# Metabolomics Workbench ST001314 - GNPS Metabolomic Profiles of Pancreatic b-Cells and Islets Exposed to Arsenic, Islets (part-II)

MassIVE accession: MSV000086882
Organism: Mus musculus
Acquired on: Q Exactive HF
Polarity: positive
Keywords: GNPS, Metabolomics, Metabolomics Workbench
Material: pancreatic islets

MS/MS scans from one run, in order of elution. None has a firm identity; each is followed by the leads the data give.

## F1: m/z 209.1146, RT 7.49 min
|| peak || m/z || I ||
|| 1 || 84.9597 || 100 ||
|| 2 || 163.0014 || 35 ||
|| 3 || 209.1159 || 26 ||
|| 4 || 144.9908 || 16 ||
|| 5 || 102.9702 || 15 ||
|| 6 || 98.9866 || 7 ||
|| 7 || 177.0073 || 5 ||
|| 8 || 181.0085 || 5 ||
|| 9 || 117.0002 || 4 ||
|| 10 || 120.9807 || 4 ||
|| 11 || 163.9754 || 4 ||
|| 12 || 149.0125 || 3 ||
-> Ion formula probably C10H18NaO3+. This spectrum alone may not be enough to confirm it. Some main peaks are unassigned, so the spectrum may be mixed.

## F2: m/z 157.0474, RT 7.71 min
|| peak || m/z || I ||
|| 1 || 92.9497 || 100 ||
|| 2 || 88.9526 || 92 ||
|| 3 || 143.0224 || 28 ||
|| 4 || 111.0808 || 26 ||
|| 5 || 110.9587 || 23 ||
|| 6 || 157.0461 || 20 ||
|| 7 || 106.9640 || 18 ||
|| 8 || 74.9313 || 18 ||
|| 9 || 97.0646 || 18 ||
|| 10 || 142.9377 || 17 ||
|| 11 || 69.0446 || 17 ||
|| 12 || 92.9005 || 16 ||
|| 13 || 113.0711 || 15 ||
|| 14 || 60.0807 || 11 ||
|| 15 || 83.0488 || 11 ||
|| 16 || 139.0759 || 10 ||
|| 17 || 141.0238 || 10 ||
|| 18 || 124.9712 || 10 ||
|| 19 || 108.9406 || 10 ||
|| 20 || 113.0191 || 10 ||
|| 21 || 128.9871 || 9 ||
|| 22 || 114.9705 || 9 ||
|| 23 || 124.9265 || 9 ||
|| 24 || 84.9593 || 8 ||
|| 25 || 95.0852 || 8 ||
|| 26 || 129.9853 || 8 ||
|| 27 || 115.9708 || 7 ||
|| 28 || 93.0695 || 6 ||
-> No annotation.

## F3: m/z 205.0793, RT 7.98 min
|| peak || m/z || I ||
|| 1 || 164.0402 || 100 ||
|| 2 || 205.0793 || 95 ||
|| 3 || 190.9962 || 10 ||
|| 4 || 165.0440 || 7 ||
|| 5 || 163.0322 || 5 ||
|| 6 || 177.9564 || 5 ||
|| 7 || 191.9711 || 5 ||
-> Ion formula probably C11H13N2S+. This spectrum alone may not be enough to confirm it.
Candidates for C11H12N2S [M+H]+, with the chance of each: 15% 1-methyl-2-prop-2-enylsulfanylbenzimidazole, C=CCSc1nc2ccccc2n1C; 85% something else
Peaks: 163.0322 = C8H7N2S+ (C3H6 lost); 164.0402 = C8H8N2S+•; 205.0793 = precursor

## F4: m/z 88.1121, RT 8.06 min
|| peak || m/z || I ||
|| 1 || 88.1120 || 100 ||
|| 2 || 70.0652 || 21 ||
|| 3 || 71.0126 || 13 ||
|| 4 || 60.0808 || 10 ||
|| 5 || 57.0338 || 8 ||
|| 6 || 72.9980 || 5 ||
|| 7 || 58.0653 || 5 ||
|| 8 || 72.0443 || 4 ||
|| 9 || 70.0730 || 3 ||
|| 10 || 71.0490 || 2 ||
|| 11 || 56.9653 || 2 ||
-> Likely formula C5H13N ([M+H]+, ion C5H14N+).

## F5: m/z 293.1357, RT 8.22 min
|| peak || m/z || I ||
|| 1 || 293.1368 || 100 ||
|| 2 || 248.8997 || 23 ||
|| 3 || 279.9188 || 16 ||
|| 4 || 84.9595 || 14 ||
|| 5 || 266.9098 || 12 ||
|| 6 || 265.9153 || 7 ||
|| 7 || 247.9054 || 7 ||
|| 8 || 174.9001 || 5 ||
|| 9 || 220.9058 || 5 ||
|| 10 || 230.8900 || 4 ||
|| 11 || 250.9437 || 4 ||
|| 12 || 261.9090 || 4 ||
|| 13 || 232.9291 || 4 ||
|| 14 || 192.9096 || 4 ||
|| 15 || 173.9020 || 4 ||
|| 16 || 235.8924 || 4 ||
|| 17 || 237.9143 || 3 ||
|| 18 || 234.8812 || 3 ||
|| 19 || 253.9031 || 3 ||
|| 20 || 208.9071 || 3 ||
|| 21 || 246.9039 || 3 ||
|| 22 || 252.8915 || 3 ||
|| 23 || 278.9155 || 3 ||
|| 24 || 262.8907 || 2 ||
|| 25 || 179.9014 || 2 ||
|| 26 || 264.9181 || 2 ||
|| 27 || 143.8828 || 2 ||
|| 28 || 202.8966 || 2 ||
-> Likely inorganic or metal-containing ion.

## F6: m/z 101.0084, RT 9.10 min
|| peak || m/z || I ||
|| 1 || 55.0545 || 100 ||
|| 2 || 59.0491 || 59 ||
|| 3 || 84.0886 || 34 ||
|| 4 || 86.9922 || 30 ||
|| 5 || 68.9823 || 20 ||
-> Mass differences fit CH4O to 68.9823.

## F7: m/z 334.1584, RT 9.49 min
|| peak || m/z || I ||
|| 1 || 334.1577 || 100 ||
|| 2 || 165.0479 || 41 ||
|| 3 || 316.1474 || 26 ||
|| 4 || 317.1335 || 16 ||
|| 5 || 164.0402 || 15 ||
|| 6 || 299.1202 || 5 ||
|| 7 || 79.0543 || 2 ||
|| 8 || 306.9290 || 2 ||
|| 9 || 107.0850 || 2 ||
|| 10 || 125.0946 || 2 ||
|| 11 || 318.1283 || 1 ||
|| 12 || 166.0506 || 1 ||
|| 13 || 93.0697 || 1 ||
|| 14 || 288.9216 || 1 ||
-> Mass differences fit H2O to 316.1474, H2O + NH3 to 299.1202.

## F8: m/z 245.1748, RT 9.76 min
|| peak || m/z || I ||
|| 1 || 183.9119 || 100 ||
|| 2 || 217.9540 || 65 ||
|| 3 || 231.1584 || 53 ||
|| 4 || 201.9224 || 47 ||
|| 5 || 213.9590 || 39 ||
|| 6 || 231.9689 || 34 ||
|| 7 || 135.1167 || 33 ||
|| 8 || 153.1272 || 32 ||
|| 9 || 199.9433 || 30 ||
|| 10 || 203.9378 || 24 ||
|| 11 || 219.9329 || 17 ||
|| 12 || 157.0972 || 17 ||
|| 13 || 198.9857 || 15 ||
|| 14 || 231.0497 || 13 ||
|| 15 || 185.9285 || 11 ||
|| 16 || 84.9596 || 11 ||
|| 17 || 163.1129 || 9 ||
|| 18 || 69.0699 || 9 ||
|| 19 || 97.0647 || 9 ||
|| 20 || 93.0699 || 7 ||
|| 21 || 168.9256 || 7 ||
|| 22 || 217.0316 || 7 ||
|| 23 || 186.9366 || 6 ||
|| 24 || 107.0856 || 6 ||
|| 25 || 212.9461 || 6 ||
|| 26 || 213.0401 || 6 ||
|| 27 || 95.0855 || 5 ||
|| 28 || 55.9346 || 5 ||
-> The ion is C13H25O4+. This scan alone may not settle the call. Some main peaks are unassigned, so the spectrum may be mixed.

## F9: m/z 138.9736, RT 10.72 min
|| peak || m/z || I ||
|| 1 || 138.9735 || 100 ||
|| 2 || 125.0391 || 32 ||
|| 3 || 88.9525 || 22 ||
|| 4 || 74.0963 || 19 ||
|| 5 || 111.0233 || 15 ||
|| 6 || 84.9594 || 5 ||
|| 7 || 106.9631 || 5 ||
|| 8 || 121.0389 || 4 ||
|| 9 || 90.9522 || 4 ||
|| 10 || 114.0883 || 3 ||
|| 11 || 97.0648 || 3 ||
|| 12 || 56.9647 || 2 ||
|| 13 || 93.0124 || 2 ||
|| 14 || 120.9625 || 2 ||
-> No annotation.

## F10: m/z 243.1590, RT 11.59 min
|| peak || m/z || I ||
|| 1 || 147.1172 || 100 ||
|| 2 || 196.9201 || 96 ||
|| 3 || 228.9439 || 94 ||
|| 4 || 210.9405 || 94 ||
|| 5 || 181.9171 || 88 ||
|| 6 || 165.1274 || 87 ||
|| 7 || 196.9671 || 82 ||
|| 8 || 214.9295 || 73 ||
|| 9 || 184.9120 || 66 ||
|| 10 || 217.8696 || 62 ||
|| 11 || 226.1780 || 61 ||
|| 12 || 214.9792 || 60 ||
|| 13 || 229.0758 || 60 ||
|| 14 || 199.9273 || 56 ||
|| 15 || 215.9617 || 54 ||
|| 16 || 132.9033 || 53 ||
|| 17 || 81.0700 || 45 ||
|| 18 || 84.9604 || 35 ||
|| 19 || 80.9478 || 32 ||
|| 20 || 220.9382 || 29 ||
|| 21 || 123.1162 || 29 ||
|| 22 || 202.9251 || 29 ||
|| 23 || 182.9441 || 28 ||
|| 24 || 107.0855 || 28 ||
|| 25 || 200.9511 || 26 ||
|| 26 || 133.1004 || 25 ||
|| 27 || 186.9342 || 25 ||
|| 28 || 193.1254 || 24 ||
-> Ion formula probably C13H23O4+.

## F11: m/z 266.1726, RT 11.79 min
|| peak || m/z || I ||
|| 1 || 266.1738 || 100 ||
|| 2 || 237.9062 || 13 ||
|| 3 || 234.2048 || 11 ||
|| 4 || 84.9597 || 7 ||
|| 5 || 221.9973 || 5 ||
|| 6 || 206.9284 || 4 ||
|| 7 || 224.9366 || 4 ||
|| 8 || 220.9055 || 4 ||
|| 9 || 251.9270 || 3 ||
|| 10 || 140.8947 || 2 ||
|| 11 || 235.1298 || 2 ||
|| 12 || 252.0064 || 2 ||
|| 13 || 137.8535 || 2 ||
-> The ion is C13H25NNaO3+. Another ion of the same compound would help confirm this.

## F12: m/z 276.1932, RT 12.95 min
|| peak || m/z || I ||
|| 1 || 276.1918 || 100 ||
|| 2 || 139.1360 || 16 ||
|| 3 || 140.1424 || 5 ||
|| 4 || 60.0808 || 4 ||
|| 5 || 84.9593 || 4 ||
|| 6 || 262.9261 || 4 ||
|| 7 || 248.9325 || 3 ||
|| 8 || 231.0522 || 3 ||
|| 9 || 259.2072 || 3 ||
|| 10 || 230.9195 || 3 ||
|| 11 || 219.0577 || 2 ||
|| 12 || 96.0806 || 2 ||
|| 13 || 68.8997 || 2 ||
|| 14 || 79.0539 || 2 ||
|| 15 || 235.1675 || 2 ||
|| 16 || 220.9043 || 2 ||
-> Ion formula probably C15H27NNaO2+. Another ion of the same compound would help confirm this.
Peaks: 60.0808 = C3H10N+; 79.0539 = C6H7+; 96.0806 = C6H10N+; 140.1424 = C9H18N+; 235.1675 = C13H24NaO2+ (C2H3N lost); 276.1918 = precursor

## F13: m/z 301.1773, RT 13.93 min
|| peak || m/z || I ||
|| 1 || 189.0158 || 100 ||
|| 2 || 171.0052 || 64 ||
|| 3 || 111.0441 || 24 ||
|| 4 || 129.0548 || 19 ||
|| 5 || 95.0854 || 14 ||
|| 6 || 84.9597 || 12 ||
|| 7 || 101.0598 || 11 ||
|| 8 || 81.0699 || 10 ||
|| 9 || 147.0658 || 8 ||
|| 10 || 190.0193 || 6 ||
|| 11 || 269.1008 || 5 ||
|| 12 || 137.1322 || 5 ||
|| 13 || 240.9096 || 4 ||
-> No annotation.

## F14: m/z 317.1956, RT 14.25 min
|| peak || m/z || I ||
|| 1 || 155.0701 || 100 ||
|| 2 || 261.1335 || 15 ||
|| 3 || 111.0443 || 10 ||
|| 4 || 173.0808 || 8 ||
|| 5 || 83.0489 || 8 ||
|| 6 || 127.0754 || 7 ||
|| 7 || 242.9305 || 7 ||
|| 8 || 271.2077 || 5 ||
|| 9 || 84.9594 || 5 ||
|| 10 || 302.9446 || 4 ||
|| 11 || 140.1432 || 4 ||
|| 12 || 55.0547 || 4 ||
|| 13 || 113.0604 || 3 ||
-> Ion formula probably C16H29O6+.
Candidates for C16H30O7 [M+H-H2O]+, with the chance of each: 18% 6-[2-[2-(2-butoxyethoxy)ethoxy]ethoxy]-6-oxohexanoic acid, CCCCOCCOCCOCCOC(=O)CCCCC(=O)O; 6% CCCCOCCOCCOC(=O)CCCCC(=O)OCCO (in silico); 76% something else
Peaks: 83.0489 = C5H7O+; 111.0443 = C6H7O2+; 127.0754 = C7H11O2+; 155.0701 = C8H11O3+; 173.0808 = C8H13O4+; 261.1335 = C12H21O6+ (C4H8 lost)

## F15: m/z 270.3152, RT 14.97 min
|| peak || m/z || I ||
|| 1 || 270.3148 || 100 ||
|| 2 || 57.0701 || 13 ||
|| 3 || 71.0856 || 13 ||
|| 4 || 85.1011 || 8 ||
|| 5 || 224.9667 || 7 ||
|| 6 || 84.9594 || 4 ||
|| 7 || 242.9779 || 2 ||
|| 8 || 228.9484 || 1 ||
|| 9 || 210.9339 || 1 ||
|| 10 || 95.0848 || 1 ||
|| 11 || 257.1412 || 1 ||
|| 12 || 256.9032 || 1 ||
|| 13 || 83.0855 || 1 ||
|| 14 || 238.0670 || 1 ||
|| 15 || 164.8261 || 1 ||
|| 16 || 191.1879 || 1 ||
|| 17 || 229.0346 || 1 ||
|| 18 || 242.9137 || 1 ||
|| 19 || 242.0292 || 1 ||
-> The ion is C18H40N+. Likely class: Organonitrogen compounds. This scan alone may not settle the call.
Peaks: 57.0701 = C4H9+; 71.0856 = C5H11+; 83.0855 = C6H11+; 85.1011 = C6H13+; 270.3148 = precursor
